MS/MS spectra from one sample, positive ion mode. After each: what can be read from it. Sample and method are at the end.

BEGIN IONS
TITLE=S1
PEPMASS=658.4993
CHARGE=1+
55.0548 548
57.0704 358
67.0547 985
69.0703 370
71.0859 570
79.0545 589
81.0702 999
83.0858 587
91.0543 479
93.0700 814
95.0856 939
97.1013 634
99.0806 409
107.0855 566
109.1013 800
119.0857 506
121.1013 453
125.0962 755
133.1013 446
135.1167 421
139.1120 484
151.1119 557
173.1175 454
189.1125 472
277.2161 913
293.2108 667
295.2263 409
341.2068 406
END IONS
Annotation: Low-mass fragments fit 139.1120 C9H15O+, 135.1167 C10H15+, 133.1013 C10H13+, 121.1013 C9H13+, 119.0857 C9H11+, 109.1013 C8H13+, 107.0855 C8H11+, 97.1013 C7H13+, 95.0856 C7H11+, 93.0700 C7H9+, 91.0543 C7H7+, 83.0858 C6H11+, 81.0702 C6H9+, 79.0545 C6H7+, 71.0859 C5H11+, 69.0703 C5H9+, 67.0547 C5H7+, 57.0704 C4H9+, 55.0548 C4H7+. Possible markers: 91.0543 (benzyl or tropylium). No formula scored well. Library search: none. Retention 5.4 min.

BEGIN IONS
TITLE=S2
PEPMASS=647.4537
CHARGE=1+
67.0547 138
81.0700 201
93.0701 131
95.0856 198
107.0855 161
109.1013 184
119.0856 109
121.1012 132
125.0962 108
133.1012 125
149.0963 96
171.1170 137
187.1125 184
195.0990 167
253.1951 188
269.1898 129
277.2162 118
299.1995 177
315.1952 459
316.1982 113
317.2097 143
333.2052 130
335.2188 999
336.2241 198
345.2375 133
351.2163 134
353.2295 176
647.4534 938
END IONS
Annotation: Tentative composition C36H64NaO8+. This ion alone may not settle the call. Retention 5.4 min.
Peaks: 67.0547 = C5H7+; 81.0700 = C6H9+; 93.0701 = C7H9+; 95.0856 = C7H11+; 107.0855 = C8H11+; 109.1013 = C8H13+; 119.0856 = C9H11+; 121.1012 = C9H13+; 125.0962 = C8H13O+; 133.1012 = C10H13+; 149.0963 = C10H13O+; 171.1170 = C13H15+; 187.1125 = C13H15O+; 195.0990 = C9H16NaO3+; 253.1951 = C19H25+; 269.1898 = C19H25O+; 277.2162 = C18H29O2+; 335.2188 = C18H32NaO4+; 353.2295 = C18H34NaO5+; 647.4534 = precursor

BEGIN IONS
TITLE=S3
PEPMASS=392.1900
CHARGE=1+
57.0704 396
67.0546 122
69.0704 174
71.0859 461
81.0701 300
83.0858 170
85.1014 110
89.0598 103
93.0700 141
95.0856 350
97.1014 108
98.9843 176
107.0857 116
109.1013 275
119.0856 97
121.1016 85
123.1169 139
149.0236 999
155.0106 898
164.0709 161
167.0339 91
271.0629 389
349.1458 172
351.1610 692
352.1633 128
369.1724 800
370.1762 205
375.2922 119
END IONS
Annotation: Low-mass fragments fit 123.1169 C9H15+, 121.1016 C9H13+, 119.0856 C9H11+, 109.1013 C8H13+, 107.0857 C8H11+, 97.1014 C7H13+, 95.0856 C7H11+, 93.0700 C7H9+, 89.0598 C4H9O2+, 85.1014 C6H13+, 83.0858 C6H11+, 81.0701 C6H9+, 71.0859 C5H11+, 69.0704 C5H9+, 67.0546 C5H7+, 57.0704 C4H9+. No formula scored well. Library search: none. Retention 5.5 min.

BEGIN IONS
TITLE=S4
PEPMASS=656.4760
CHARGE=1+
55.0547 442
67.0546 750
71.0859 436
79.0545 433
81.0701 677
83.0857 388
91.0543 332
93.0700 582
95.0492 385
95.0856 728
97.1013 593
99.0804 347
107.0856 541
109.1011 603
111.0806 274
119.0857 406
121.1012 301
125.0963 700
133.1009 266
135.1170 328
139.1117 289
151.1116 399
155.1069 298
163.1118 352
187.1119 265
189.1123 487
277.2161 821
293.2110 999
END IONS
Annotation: Tentative composition C36H66NO9+. Retention 5.4 min.
Peaks: 55.0547 = C4H7+; 67.0546 = C5H7+; 71.0859 = C5H11+; 79.0545 = C6H7+; 81.0701 = C6H9+; 83.0857 = C6H11+; 91.0543 = C7H7+; 93.0700 = C7H9+; 95.0492 = C6H7O+; 95.0856 = C7H11+; 97.1013 = C7H13+; 99.0804 = C6H11O+; 107.0856 = C8H11+; 109.1011 = C8H13+; 111.0806 = C7H11O+; 119.0857 = C9H11+; 121.1012 = C9H13+; 125.0963 = C8H13O+; 133.1009 = C10H13+; 135.1170 = C10H15+; 139.1117 = C9H15O+; 151.1116 = C10H15O+; 155.1069 = C9H15O2+; 163.1118 = C11H15O+; 187.1119 = C13H15O+; 189.1123 = C9H17O4+; 277.2161 = C18H29O2+; 293.2110 = C18H29O3+

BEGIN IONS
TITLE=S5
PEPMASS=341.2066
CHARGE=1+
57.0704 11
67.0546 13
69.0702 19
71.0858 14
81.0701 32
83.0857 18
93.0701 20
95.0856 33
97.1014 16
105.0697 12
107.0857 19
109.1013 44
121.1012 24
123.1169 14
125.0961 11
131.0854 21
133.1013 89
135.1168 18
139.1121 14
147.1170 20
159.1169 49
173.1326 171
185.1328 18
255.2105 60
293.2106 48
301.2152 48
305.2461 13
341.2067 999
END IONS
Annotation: Low-mass fragments fit 173.1326 C13H17+, 159.1169 C12H15+, 147.1170 C11H15+, 139.1121 C9H15O+, 135.1168 C10H15+, 133.1013 C10H13+, 131.0854 C10H11+, 123.1169 C9H15+, 121.1012 C9H13+, 109.1013 C8H13+, 107.0857 C8H11+, 105.0697 C8H9+, 97.1014 C7H13+, 95.0856 C7H11+, 93.0701 C7H9+, 83.0857 C6H11+, 81.0701 C6H9+, 71.0858 C5H11+, 69.0702 C5H9+, 67.0546 C5H7+, 57.0704 C4H9+. No formula scored well. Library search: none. Retention 5.4 min.

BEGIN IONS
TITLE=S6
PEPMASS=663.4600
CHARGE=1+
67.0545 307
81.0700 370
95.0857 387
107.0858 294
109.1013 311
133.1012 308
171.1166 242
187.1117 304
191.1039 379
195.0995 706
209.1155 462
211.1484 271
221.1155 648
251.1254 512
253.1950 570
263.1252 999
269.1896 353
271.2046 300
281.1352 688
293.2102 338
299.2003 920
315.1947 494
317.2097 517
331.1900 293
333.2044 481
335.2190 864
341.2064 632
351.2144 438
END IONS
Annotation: Tentative composition C40H64NaO6+. This ion alone may not settle the call. Retention 5.4 min.
Peaks: 67.0545 = C5H7+; 81.0700 = C6H9+; 95.0857 = C7H11+; 107.0858 = C8H11+; 109.1013 = C8H13+; 133.1012 = C10H13+; 171.1166 = C13H15+; 187.1117 = C13H15O+; 191.1039 = C10H16NaO2+; 195.0995 = C9H16NaO3+; 209.1155 = C10H18NaO3+; 211.1484 = C16H19+; 221.1155 = C11H18NaO3+; 251.1254 = C12H20NaO4+; 253.1950 = C19H25+; 263.1252 = C13H20NaO4+; 269.1896 = C19H25O+; 281.1352 = C13H22NaO5+; 299.2003 = C20H27O2+; 335.2190 = C18H32NaO4+; 351.2144 = C18H32NaO5+

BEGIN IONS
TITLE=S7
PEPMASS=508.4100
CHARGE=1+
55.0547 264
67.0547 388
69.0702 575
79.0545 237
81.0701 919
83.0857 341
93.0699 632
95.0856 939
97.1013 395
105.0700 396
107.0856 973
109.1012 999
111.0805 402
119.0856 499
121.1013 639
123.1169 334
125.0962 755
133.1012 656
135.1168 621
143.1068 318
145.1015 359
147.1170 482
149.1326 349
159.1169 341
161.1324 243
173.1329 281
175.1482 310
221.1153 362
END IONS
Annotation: Low-mass fragments fit 173.1329 C13H17+, 161.1324 C12H17+, 159.1169 C12H15+, 149.1326 C11H17+, 147.1170 C11H15+, 145.1015 C11H13+, 135.1168 C10H15+, 133.1012 C10H13+, 123.1169 C9H15+, 121.1013 C9H13+, 119.0856 C9H11+, 109.1012 C8H13+, 107.0856 C8H11+, 105.0700 C8H9+, 97.1013 C7H13+, 95.0856 C7H11+, 93.0699 C7H9+, 83.0857 C6H11+, 81.0701 C6H9+, 79.0545 C6H7+, 69.0702 C5H9+, 67.0547 C5H7+, 55.0547 C4H7+. Formula candidates: C29H54N3O4+ (100% of fragment height). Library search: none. Retention 5.4 min.

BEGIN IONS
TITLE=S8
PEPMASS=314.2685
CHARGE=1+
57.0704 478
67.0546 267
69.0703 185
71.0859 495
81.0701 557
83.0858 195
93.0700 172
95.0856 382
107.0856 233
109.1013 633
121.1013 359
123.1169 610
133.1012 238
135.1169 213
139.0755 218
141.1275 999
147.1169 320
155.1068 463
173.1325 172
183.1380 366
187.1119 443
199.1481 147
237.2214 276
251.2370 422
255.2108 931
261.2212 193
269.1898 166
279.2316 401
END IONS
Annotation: Tentative composition C18H36NO3+. Retention 5.5 min.
Peaks: 57.0704 = C4H9+; 67.0546 = C5H7+; 69.0703 = C5H9+; 71.0859 = C5H11+; 81.0701 = C6H9+; 83.0858 = C6H11+; 93.0700 = C7H9+; 95.0856 = C7H11+; 107.0856 = C8H11+; 109.1013 = C8H13+; 121.1013 = C9H13+ loss of C9H23NO3; 123.1169 = C9H15+ loss of C9H21NO3; 133.1012 = C10H13+ loss of C8H23NO3; 135.1169 = C10H15+ loss of C8H21NO3; 139.0755 = C8H11O2+ loss of C10H25NO; 141.1275 = C9H17O+ loss of C9H19NO2; 147.1169 = C11H15+ loss of C7H21NO3; 155.1068 = C9H15O2+ loss of C9H21NO; 183.1380 = C11H19O2+ loss of C7H17NO; 237.2214 = C16H29O+ loss of C2H7NO2; 251.2370 = C17H31O+ loss of CH5NO2; 261.2212 = C18H29O+ loss of 2 H2O + NH3; 279.2316 = C18H31O2+ loss of H2O + NH3

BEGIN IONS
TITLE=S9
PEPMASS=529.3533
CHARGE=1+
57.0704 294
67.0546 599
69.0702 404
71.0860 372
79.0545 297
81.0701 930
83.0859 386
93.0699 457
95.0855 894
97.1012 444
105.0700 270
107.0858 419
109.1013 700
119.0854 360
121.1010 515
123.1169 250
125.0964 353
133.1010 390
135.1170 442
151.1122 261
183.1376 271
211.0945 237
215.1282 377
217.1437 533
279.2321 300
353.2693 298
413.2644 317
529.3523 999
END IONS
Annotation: Tentative composition C32H49O6+. Retention 5.4 min.
Peaks: 57.0704 = C4H9+; 67.0546 = C5H7+; 69.0702 = C5H9+; 71.0860 = C5H11+; 79.0545 = C6H7+; 81.0701 = C6H9+; 83.0859 = C6H11+; 93.0699 = C7H9+; 95.0855 = C7H11+; 97.1012 = C7H13+; 105.0700 = C8H9+; 107.0858 = C8H11+; 109.1013 = C8H13+; 119.0854 = C9H11+; 121.1010 = C9H13+; 123.1169 = C9H15+; 125.0964 = C8H13O+; 133.1010 = C10H13+; 135.1170 = C10H15+; 151.1122 = C10H15O+; 183.1376 = C11H19O2+; 215.1282 = C11H19O4+; 217.1437 = C11H21O4+; 279.2321 = C18H31O2+; 353.2693 = C21H37O4+ loss of C11H12O2; 529.3523 = precursor

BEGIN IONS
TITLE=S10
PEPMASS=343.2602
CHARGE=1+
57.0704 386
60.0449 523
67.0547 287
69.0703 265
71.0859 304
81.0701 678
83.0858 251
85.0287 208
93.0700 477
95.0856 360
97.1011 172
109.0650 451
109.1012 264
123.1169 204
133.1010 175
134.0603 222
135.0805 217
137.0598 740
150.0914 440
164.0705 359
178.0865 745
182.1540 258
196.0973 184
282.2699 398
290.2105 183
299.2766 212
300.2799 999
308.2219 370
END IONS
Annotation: Tentative composition C18H35N2O4+. This spectrum alone may not be enough to confirm it. Retention 5.5 min.
Peaks: 57.0704 = C4H9+; 60.0449 = C2H6NO+; 67.0547 = C5H7+; 69.0703 = C5H9+; 71.0859 = C5H11+; 81.0701 = C6H9+; 83.0858 = C6H11+; 85.0287 = C4H5O2+; 93.0700 = C7H9+; 95.0856 = C7H11+; 97.1011 = C7H13+; 109.0650 = C7H9O+; 109.1012 = C8H13+; 123.1169 = C9H15+; 133.1010 = C10H13+; 134.0603 = C8H8NO+; 135.0805 = C9H11O+; 137.0598 = C8H9O2+; 150.0914 = C9H12NO+ loss of C9H23NO3; 164.0705 = C9H10NO2+ loss of C9H25NO2; 178.0865 = C10H12NO2+ loss of C8H23NO2; 182.1540 = C11H20NO+ loss of C7H15NO3; 290.2105 = C18H28NO2+ loss of 2 H2O + NH3; 308.2219 = C18H30NO3+ loss of H2O + NH3

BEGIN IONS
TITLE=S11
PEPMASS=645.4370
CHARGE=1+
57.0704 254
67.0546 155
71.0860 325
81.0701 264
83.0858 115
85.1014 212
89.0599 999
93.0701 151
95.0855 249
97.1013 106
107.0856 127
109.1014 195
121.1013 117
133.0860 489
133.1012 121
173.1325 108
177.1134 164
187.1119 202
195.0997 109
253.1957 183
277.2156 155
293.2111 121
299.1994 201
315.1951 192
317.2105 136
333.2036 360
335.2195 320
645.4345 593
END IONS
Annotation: Low-mass fragments fit 173.1325 C13H17+, 133.1012 C10H13+, 121.1013 C9H13+, 109.1014 C8H13+, 107.0856 C8H11+, 97.1013 C7H13+, 95.0855 C7H11+, 93.0701 C7H9+, 89.0599 C4H9O2+, 85.1014 C6H13+, 83.0858 C6H11+, 81.0701 C6H9+, 71.0860 C5H11+, 67.0546 C5H7+, 57.0704 C4H9+. Possible markers: 89.0599 (polyethylene glycol unit). No formula scored well. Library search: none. Retention 5.4 min.

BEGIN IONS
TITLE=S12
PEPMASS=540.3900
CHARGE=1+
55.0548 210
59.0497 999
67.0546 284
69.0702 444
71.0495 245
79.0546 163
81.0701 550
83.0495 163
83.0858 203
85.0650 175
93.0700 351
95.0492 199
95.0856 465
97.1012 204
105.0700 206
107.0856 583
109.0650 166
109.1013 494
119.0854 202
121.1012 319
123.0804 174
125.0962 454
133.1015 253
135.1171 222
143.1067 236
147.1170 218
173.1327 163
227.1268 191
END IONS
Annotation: Tentative composition C30H54NO7+. Retention 5.4 min.
Peaks: 55.0548 = C4H7+; 59.0497 = C3H7O+; 67.0546 = C5H7+; 69.0702 = C5H9+; 71.0495 = C4H7O+; 79.0546 = C6H7+; 81.0701 = C6H9+; 83.0495 = C5H7O+; 83.0858 = C6H11+; 85.0650 = C5H9O+; 93.0700 = C7H9+; 95.0492 = C6H7O+; 95.0856 = C7H11+; 97.1012 = C7H13+; 105.0700 = C8H9+; 107.0856 = C8H11+; 109.0650 = C7H9O+; 109.1013 = C8H13+; 119.0854 = C9H11+; 121.1012 = C9H13+; 123.0804 = C8H11O+; 125.0962 = C8H13O+; 133.1015 = C10H13+; 135.1171 = C10H15+; 143.1067 = C8H15O2+; 147.1170 = C11H15+; 173.1327 = C13H17+; 227.1268 = C12H19O4+

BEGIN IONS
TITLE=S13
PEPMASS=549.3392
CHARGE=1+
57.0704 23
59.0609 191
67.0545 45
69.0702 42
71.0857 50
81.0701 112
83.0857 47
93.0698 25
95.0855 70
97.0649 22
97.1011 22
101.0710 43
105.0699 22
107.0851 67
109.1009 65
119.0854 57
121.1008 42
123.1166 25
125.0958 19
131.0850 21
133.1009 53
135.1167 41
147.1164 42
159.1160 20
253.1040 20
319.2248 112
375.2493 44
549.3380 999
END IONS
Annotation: Low-mass fragments fit 159.1160 C12H15+, 147.1164 C11H15+, 135.1167 C10H15+, 133.1009 C10H13+, 131.0850 C10H11+, 123.1166 C9H15+, 121.1008 C9H13+, 119.0854 C9H11+, 109.1009 C8H13+, 107.0851 C8H11+, 105.0699 C8H9+, 101.0710 C4H9N2O+, 97.1011 C7H13+, 95.0855 C7H11+, 93.0698 C7H9+, 83.0857 C6H11+, 81.0701 C6H9+, 71.0857 C5H11+, 69.0702 C5H9+, 67.0545 C5H7+, 59.0609 C2H7N2+, 57.0704 C4H9+. No formula scored well. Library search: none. Retention 5.5 min.

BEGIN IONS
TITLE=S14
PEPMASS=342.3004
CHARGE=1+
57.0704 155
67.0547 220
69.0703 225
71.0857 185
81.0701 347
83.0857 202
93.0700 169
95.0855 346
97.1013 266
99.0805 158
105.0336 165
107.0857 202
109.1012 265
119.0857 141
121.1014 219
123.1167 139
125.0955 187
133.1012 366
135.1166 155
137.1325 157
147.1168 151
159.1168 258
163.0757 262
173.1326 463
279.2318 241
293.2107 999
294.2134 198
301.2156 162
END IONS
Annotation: Likely formula C20H36O3 ([M+NH4]+, ion C20H40NO3+). Retention 5.4 min.
Peaks: 57.0704 = C4H9+; 67.0547 = C5H7+; 69.0703 = C5H9+; 71.0857 = C5H11+; 81.0701 = C6H9+; 83.0857 = C6H11+; 93.0700 = C7H9+; 95.0855 = C7H11+; 97.1013 = C7H13+; 99.0805 = C6H11O+; 105.0336 = C7H5O+; 107.0857 = C8H11+; 109.1012 = C8H13+; 119.0857 = C9H11+; 121.1014 = C9H13+; 123.1167 = C9H15+; 125.0955 = C8H13O+; 133.1012 = C10H13+; 135.1166 = C10H15+; 137.1325 = C10H17+; 147.1168 = C11H15+ loss of C9H25NO3; 159.1168 = C12H15+ loss of C8H25NO3; 173.1326 = C13H17+ loss of C7H23NO3; 279.2318 = C18H31O2+ loss of C2H9NO

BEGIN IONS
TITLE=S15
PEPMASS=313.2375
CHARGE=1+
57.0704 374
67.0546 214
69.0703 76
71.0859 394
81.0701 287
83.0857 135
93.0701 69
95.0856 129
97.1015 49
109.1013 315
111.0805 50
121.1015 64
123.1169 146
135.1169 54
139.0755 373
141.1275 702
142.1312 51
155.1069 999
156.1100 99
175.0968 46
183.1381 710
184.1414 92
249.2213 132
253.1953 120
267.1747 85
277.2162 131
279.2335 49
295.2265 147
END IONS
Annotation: [M+H]+ of C18H32O4; a weak lead is 9,12-dioxooctadecanoic acid, CCCCCCC(=O)CCC(=O)CCCCCCCC(=O)O or something close to it. Likely class: Fatty Acyls. Retention 5.5 min.
Peaks: 57.0704 = C4H9+; 67.0546 = C5H7+; 69.0703 = C5H9+; 71.0859 = C5H11+; 81.0701 = C6H9+; 83.0857 = C6H11+; 93.0701 = C7H9+; 95.0856 = C7H11+; 97.1015 = C7H13+; 109.1013 = C8H13+; 111.0805 = C7H11O+; 121.1015 = C9H13+ loss of C9H20O4; 123.1169 = C9H15+ loss of C9H18O4; 135.1169 = C10H15+ loss of C8H18O4; 139.0755 = C8H11O2+ loss of C10H22O2; 141.1275 = C9H17O+ loss of C9H16O3; 155.1069 = C9H15O2+ loss of C9H18O2; 175.0968 = C8H15O4+ loss of C10H18; 183.1381 = C11H19O2+ loss of C7H14O2; 249.2213 = C17H29O+ loss of CH2O2 + H2O; 277.2162 = C18H29O2+ loss of 2 H2O; 295.2265 = C18H31O3+ loss of H2O

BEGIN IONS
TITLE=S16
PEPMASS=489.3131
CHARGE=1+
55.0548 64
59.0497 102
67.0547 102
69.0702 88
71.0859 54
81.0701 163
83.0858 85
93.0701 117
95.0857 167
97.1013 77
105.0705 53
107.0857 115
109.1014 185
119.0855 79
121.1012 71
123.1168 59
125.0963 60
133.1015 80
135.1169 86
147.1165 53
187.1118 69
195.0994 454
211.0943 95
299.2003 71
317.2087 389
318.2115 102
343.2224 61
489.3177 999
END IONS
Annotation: Low-mass fragments fit 147.1165 C11H15+, 135.1169 C10H15+, 133.1015 C10H13+, 123.1168 C9H15+, 121.1012 C9H13+, 119.0855 C9H11+, 109.1014 C8H13+, 107.0857 C8H11+, 105.0705 C8H9+, 97.1013 C7H13+, 95.0857 C7H11+, 93.0701 C7H9+, 83.0858 C6H11+, 81.0701 C6H9+, 71.0859 C5H11+, 69.0702 C5H9+, 67.0547 C5H7+, 59.0497 C3H7O+, 55.0548 C4H7+. No formula scored well. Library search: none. Retention 5.5 min.

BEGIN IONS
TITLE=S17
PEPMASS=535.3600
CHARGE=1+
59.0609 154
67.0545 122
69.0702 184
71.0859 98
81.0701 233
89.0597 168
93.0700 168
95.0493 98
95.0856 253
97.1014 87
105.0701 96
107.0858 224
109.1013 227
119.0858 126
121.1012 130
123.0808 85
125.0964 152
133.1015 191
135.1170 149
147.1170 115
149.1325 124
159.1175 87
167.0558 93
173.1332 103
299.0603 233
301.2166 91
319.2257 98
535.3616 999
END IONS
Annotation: Low-mass fragments fit 173.1332 C13H17+, 159.1175 C12H15+, 149.1325 C11H17+, 147.1170 C11H15+, 135.1170 C10H15+, 133.1015 C10H13+, 125.0964 C8H13O+, 123.0808 C8H11O+, 121.1012 C9H13+, 119.0858 C9H11+, 109.1013 C8H13+, 107.0858 C8H11+, 105.0701 C8H9+, 97.1014 C7H13+, 95.0856 C7H11+, 93.0700 C7H9+, 89.0597 C4H9O2+, 81.0701 C6H9+, 71.0859 C5H11+, 69.0702 C5H9+, 67.0545 C5H7+, 59.0609 C2H7N2+. Possible markers: 89.0597 (polyethylene glycol unit). No formula scored well. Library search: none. Retention 5.5 min.

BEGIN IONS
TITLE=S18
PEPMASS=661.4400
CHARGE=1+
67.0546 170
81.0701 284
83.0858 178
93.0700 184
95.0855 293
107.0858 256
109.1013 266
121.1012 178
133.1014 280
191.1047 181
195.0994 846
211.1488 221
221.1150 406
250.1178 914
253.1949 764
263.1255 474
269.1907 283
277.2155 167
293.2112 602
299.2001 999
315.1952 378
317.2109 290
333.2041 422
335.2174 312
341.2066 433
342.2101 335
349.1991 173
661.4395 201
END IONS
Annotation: Low-mass fragments fit 133.1014 C10H13+, 121.1012 C9H13+, 109.1013 C8H13+, 107.0858 C8H11+, 95.0855 C7H11+, 93.0700 C7H9+, 83.0858 C6H11+, 81.0701 C6H9+, 67.0546 C5H7+. No formula scored well. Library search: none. Retention 5.4 min.

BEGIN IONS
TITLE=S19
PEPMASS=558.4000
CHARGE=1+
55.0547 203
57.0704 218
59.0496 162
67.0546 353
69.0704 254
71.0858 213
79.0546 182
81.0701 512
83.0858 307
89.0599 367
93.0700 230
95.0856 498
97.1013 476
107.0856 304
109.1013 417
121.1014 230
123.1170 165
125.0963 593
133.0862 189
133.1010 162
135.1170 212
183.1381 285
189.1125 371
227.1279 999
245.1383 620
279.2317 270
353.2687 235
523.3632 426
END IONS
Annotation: Tentative composition C30H56NO8+. Retention 5.4 min.
Peaks: 55.0547 = C4H7+; 57.0704 = C4H9+; 59.0496 = C3H7O+; 67.0546 = C5H7+; 69.0704 = C5H9+; 71.0858 = C5H11+; 79.0546 = C6H7+; 81.0701 = C6H9+; 83.0858 = C6H11+; 93.0700 = C7H9+; 95.0856 = C7H11+; 97.1013 = C7H13+; 107.0856 = C8H11+; 109.1013 = C8H13+; 121.1014 = C9H13+; 123.1170 = C9H15+; 125.0963 = C8H13O+; 133.1010 = C10H13+; 135.1170 = C10H15+; 183.1381 = C11H19O2+; 189.1125 = C9H17O4+; 227.1279 = C12H19O4+; 245.1383 = C12H21O5+; 279.2317 = C18H31O2+; 353.2687 = C21H37O4+; 523.3632 = C30H51O7+ loss of H2O + NH3

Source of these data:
MS platform: Q Exactive
Material: bedding
Run type: medium control
Project: ONR RatStudy
Accession: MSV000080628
